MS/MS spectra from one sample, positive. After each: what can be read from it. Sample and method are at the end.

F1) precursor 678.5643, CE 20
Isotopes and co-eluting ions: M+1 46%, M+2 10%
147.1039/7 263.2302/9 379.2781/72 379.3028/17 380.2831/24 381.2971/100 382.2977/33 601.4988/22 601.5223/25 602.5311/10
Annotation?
Best ion formula, uncertain: C41H76NO6+. This scan alone may not settle the call. RT 5.7 min.

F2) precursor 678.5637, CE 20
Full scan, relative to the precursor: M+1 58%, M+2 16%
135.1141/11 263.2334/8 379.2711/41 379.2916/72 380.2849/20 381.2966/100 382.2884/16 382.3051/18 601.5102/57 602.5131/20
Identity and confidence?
Best ion formula, uncertain: C41H76NO6+. This scan alone may not settle the call. Estimated probability 0.85. RT 5.8 min.
Fragment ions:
- 601.5102 = C38H67NO4+•
- 379.2711 = C22H37NO4+•

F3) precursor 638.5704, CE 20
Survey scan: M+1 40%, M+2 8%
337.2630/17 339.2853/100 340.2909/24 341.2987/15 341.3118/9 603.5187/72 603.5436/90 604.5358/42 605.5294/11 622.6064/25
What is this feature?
The ion is C39H76NO5+. Much of the strong signal is not assigned to this ion. RT 5.7 min.

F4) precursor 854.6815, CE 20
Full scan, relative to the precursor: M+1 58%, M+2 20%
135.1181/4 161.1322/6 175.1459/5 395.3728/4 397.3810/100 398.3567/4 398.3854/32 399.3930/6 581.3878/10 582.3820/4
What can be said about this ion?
C53H92NO7+; most likely C53H88O7 as [M+NH4]+. No structure assigned. Class: Steroids and steroid derivatives. This scan alone may not settle the call. Estimated probability 0.82. RT 5.8 min.
Fragment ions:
- 397.3810 = C29H49+
- 161.1322 = C12H17+
Candidates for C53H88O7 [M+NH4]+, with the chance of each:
- CCC=CCC=CCC=CCCCCCCCC(=O)OCC1OC(OC2CCC3(C)C(=CCC4C3CCC3(C)C(C(C)CCC(CC)C(C)C)CCC43)C2)C(O)C(O)C1O: 14%
- CCCCCCC=CCC=CCCCCCCCC(=O)OCC1OC(OC2CCC3(C)C(=CCC4C3CCC3(C)C(C(C)C=CC(C)C(C)C)CCC43)C2)C(O)C(O)C1O: 3%
- something else: 83%

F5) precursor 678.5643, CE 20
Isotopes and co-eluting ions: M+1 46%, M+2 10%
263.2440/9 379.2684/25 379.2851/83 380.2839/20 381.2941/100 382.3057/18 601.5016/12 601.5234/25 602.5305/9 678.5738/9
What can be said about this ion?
Best ion formula, uncertain: C41H76NO6+. This scan alone may not settle the call. RT 5.7 min.

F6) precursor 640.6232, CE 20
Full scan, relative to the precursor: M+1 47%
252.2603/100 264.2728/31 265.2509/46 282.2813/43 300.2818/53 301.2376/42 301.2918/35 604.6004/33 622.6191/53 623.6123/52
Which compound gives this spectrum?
The ion is C40H82NO4+. This scan alone may not settle the call. RT 5.8 min.

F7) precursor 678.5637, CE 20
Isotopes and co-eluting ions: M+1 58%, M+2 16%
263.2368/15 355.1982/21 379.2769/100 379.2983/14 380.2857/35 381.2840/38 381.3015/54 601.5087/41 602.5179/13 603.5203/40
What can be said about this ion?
Best ion formula, uncertain: C41H76NO6+. RT 5.8 min.

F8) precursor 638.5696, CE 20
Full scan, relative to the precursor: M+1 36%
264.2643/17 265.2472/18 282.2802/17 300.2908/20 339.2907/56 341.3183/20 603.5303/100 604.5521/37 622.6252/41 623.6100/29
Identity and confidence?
Best ion formula, uncertain: C39H76NO5+. RT 5.7 min.

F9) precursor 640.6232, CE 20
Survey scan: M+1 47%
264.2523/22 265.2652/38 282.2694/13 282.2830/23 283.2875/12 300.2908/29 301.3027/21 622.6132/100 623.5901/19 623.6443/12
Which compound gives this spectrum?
The ion is C40H82NO4+. RT 5.8 min.

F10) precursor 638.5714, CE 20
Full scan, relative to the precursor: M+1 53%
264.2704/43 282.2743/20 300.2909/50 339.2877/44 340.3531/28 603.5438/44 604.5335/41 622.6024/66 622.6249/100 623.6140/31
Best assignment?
Best ion formula, uncertain: C39H76NO5+. Much of the strong signal is not assigned to this ion. RT 5.7 min.

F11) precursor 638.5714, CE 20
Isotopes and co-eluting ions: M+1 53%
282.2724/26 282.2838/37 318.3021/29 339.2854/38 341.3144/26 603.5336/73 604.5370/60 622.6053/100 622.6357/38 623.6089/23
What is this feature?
Best ion formula, uncertain: C39H76NO5+. Much of the strong signal is not assigned to this ion. RT 5.7 min.

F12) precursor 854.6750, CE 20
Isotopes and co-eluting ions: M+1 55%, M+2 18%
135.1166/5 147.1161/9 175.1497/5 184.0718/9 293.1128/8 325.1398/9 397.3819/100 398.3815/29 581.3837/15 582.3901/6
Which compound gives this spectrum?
Best ion formula, uncertain: C53H90NO7+. The selected precursor is its M+2 isotope peak. Estimated probability 0.55. RT 5.8 min.

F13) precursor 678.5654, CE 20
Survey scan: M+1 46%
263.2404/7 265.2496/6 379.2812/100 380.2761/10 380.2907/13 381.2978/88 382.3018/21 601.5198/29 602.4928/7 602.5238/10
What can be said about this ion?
Best ion formula, uncertain: C41H76NO6+. This scan alone may not settle the call. Estimated probability 0.85. RT 5.7 min.
Fragment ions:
- 601.5198 = C39H69O4+ loss of C2H7NO2
- 381.2978 = C23H41O4+
- 380.2907 = C23H40O4+•

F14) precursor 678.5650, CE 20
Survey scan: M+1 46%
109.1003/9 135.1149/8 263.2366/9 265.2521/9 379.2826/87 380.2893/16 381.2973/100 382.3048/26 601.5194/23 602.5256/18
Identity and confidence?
Best ion formula, uncertain: C41H76NO6+. This scan alone may not settle the call. RT 5.7 min.

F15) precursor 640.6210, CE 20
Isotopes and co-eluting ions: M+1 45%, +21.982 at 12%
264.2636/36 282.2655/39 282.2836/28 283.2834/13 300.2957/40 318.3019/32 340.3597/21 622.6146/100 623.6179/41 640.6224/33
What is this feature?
The ion is C40H82NO4+. This scan alone may not settle the call. RT 5.8 min.

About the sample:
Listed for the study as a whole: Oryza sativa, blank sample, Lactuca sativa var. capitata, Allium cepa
MS platform: Waters Xevo G2 Q-Tof
Sample: tissue: pericarp; organism: Persea americana
Project: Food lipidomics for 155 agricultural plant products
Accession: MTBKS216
